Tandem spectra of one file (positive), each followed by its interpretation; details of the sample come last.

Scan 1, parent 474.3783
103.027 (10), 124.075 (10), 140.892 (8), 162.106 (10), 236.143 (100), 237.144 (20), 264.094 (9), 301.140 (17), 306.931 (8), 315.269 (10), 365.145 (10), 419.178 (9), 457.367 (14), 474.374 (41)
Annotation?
Tentative composition C26H52NO6+. It comes off at 401 s.

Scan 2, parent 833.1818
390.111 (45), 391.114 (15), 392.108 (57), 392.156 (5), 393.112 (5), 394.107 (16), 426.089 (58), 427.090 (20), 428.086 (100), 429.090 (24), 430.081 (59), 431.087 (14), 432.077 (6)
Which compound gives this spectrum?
Tentative composition C42H30N6NaO12+. (p = 0.56). It comes off at 443 s.

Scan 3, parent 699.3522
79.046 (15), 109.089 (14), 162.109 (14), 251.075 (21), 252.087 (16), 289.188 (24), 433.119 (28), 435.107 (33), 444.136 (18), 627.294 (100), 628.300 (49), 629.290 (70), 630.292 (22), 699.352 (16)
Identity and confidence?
Formula: undetermined. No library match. It comes off at 580 s.

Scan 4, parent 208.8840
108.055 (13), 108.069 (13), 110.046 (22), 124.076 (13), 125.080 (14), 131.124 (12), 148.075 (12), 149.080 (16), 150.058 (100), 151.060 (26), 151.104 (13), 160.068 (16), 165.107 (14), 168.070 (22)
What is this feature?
Formula: undetermined. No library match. It comes off at 758 s.

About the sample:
Source given for the study: Porites
Mass spectrometer: maXis
Study design: Metabolomics of coral and algal interface samples, with Porites coral listed as the organism. Blanks and pooled QC runs are included.
This injection: method: maXis QTOF
Study: Coral Interface Metabolomics
Keywords: Coral
Accession: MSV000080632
